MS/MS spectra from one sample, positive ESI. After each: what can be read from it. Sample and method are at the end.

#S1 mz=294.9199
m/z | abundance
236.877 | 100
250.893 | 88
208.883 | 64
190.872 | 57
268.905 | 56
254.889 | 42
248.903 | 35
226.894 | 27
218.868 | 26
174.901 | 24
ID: Likely inorganic or metal-containing ion. Estimated probability 0.80. The spectrum may be mixed. RT = 11.7 min Energy setting: 32.

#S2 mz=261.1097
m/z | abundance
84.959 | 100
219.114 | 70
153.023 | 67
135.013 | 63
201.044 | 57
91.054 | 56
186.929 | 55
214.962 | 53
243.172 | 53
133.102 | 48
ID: Tentative composition C13H18NaO4+. This spectrum alone may not be enough to confirm it. The spectrum may be mixed. RT = 11.6 min Energy setting: 32.

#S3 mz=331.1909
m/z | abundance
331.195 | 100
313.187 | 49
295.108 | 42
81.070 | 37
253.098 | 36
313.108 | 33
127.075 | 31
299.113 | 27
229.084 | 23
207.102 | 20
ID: Fragments with one fitting formula: 127.075 C7H11O2+, 81.070 C6H9+. RT = 11.7 min Energy setting: 32.

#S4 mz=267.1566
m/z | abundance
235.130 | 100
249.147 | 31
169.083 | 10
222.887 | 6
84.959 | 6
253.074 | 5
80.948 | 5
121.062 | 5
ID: Precursor loses H2O to 249.147, CH4O to 235.130. Candidate ion formulas, none certain: C13H24NaO4+, score 0.51. Top candidate: [M+Na]+ of C13H24O4. If C13H24NaO4+: fragments: 249.147 C13H22NaO3+, 235.130 C12H20NaO3+, 169.083 C7H14NaO3+, 121.062 C6H10NaO+. The spectrum may be mixed. RT = 11.8 min Energy setting: 32.

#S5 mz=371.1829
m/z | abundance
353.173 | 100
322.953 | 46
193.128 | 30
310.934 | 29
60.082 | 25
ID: Likely formula C20H28O5 ([M+Na]+, ion C20H28NaO5+). RT = 11.6 min Energy setting: 32.

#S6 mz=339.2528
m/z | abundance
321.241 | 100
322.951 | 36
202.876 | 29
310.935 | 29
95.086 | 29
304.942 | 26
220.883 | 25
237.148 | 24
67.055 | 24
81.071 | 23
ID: The ion is C20H35O4+. A better scan would help confirm this. RT = 11.7 min Energy setting: 32.

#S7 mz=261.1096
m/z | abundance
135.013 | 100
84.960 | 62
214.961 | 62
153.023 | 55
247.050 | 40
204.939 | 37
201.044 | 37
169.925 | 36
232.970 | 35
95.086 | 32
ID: Fragments with one fitting formula: 95.086 C7H11+. The spectrum may be mixed. RT = 11.6 min Energy setting: 32.

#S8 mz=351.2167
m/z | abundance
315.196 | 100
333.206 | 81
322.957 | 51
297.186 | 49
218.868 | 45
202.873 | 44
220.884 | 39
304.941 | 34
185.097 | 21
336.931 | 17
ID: Precursor loses H2O to 333.206, 2 H2O to 315.196, 3 H2O to 297.186. The spectrum may be mixed. RT = 11.6 min Energy setting: 32.

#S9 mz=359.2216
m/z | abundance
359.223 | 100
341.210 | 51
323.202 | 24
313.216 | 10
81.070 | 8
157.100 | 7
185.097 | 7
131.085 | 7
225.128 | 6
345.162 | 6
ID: Likely formula C22H30O4 ([M+H]+, ion C22H31O4+). RT = 11.6 min Energy setting: 32.

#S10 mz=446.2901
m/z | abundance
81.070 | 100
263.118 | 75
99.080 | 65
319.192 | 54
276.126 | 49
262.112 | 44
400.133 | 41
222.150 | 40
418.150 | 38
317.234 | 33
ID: Tentative composition C26H40NO5+. A better scan would help confirm this. The spectrum may be mixed. RT = 11.7 min Energy setting: 32.

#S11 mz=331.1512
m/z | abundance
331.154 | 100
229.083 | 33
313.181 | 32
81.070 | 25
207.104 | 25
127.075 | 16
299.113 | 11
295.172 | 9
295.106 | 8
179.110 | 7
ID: The ion is C17H24NaO5+. This ion alone may not settle the call. The spectrum may be mixed. RT = 11.7 min Energy setting: 32.

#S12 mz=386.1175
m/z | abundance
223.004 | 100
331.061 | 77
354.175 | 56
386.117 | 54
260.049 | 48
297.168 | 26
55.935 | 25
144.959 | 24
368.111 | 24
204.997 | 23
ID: Likely iron adduct ion: FeC17H29NO3Cl+. A better scan would help confirm this. Estimated probability 0.77. RT = 11.7 min Energy setting: 32.

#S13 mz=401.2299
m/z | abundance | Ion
401.230 | 100 | C22H34NaO5+ precursor
383.221 | 2 | C22H32NaO4+ loss of H2O
145.891 | 1 | 
138.104 | 1 | 
ID: Tentative composition C22H34NaO5+. Estimated probability 0.86. RT = 11.7 min Energy setting: 32.

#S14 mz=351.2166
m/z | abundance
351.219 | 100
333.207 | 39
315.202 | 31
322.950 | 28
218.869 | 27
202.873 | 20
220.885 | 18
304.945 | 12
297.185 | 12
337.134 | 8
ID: Tentative composition C20H31O5+. RT = 11.7 min Energy setting: 32.

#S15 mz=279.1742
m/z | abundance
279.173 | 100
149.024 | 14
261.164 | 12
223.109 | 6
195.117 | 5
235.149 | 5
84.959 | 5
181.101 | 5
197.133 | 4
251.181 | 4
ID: Precursor loses H2O to 261.164. RT = 11.7 min Energy setting: 32.

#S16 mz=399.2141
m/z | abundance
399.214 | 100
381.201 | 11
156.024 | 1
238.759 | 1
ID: The ion is C22H32NaO5+. A better scan would help confirm this. RT = 11.6 min Energy setting: 32.

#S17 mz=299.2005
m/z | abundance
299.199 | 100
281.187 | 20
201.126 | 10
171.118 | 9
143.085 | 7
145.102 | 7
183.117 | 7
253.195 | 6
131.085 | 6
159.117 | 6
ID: The ion is C20H27O2+. RT = 11.6 min Energy setting: 32.

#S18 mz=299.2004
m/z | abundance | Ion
299.199 | 100 | C20H27O2+ precursor
281.187 | 19 | 
201.127 | 14 | C14H17O+ loss of C6H10O
171.118 | 12 | C13H15+
143.087 | 8 | 
183.116 | 8 | C14H15+
157.102 | 7 | C12H13+
129.070 | 7 | C10H9+
185.132 | 7 | C14H17+
131.086 | 7 | C10H11+
ID: The ion is C20H27O2+. Estimated probability 1.00. RT = 11.7 min Energy setting: 32.
Candidates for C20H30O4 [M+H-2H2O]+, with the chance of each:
  0.12 Prostaglandin J2, CCCCCC(O)C=CC1C(=O)C=CC1CC=CCCCC(=O)O
  0.88 not listed

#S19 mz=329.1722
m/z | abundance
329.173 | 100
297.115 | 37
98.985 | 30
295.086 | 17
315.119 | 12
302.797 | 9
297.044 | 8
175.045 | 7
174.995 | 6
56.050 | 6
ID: Tentative composition C18H26NaO4+. A better scan would help confirm this. The spectrum may be mixed. RT = 11.7 min Energy setting: 32.

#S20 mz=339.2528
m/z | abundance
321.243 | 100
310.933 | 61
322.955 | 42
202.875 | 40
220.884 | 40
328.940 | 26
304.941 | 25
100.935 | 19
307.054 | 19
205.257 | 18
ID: Tentative composition C20H35O4+. Much of the strong signal is not assigned to this ion. RT = 11.6 min Energy setting: 32.

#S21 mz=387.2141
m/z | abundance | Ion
355.188 | 100 | C20H28NaO4+ loss of CH4O
285.145 | 5 | 
ID: The ion is C21H32NaO5+. A better scan would help confirm this. Estimated probability 0.90. RT = 11.7 min Energy setting: 32.

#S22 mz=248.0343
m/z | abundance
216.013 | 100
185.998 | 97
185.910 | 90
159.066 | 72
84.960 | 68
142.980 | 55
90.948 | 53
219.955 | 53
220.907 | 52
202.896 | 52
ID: Likely inorganic or metal-containing ion. Estimated probability 0.80. RT = 11.7 min Energy setting: 32.

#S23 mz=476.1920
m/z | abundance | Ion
300.159 | 100 | C18H22NO3+
112.076 | 79 | C6H10NO+
215.071 | 48 | C13H11O3+
169.064 | 18 | C12H9O+
86.097 | 12 | C5H12N+
164.107 | 11 | C10H14NO+
187.076 | 11 | C12H11O2+
69.070 | 10 | C5H9+
197.061 | 9 | 
141.070 | 5 | C11H9+
ID: Likely formula C24H29NO9 ([M+H]+, ion C24H30NO9+). Estimated probability 0.85. RT = 11.7 min Energy setting: 32.

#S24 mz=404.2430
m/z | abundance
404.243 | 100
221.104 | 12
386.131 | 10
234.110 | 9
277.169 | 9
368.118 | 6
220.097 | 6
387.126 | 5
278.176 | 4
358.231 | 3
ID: Tentative composition C23H34NO5+. This ion alone may not settle the call. The spectrum may be mixed. RT = 11.7 min Energy setting: 32.

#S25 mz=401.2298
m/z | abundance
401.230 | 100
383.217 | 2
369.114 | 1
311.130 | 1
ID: Tentative composition C22H34NaO5+. A better scan would help confirm this. RT = 11.6 min Energy setting: 32.

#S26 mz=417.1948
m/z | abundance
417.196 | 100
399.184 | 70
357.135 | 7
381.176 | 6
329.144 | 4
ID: Precursor loses H2O to 399.184. Candidate ion formulas, none certain: C20H35O5P2+, score 0.22. RT = 11.6 min Energy setting: 32.

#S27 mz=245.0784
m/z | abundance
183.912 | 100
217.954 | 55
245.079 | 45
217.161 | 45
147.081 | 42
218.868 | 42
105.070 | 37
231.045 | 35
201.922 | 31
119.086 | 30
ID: Fragments with one fitting formula: 119.086 C9H11+, 105.070 C8H9+. RT = 11.6 min Energy setting: 32.

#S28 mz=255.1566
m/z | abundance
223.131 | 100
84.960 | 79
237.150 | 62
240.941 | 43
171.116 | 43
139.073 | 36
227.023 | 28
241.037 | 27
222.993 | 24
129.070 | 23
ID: Precursor loses CH4O to 223.131. RT = 11.6 min Energy setting: 32.

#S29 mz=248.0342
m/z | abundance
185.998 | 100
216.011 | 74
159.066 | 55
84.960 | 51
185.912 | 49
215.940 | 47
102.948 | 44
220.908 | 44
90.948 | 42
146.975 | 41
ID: Likely inorganic or metal-containing ion. Estimated probability 0.80. RT = 11.6 min Energy setting: 32.

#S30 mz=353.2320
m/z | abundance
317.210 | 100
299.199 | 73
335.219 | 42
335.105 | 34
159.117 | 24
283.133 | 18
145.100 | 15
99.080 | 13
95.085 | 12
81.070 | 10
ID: The ion is C20H33O5+. A better scan would help confirm this. RT = 11.7 min Energy setting: 32.

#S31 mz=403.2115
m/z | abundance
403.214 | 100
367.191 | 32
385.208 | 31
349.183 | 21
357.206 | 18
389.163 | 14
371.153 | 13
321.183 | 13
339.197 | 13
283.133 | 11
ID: Precursor loses 2 H2O to 367.191, CH2O2 to 357.206. RT = 11.6 min Energy setting: 32.

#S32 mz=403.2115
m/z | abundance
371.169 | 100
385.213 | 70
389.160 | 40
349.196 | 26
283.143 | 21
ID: Tentative composition C23H31O6+. A better scan would help confirm this. The spectrum may be mixed. RT = 11.7 min Energy setting: 32.

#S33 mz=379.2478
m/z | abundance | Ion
99.081 | 100 | C6H11O+
81.070 | 81 | C6H9+
343.229 | 37 | 
213.128 | 32 | 
245.157 | 28 | 
325.215 | 24 | 
361.235 | 23 | 
137.097 | 20 | C9H13O+
227.144 | 17 | 
231.140 | 17 | 
ID: Tentative composition C22H35O5+. A better scan would help confirm this. Estimated probability 0.81. RT = 11.7 min Energy setting: 32.

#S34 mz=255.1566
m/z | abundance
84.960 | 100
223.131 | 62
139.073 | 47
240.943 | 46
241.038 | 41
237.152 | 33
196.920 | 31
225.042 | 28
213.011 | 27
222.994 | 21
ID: Precursor loses CH4O to 223.131. RT = 11.7 min Energy setting: 32.

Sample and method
Sample origin: Homo sapiens
Mass spectrometer: Thermo Q Exactive HF-X Orbitrap
Birth outcome: Not-live birth
Material: seminal plasma
Clinical group: normal semen quality
This injection: seminal quality: NSQ; chromatography: Reversed phase; Acquity UPLC HSS T3 C18 (100 x 2.1mm, 1.8um)
Title: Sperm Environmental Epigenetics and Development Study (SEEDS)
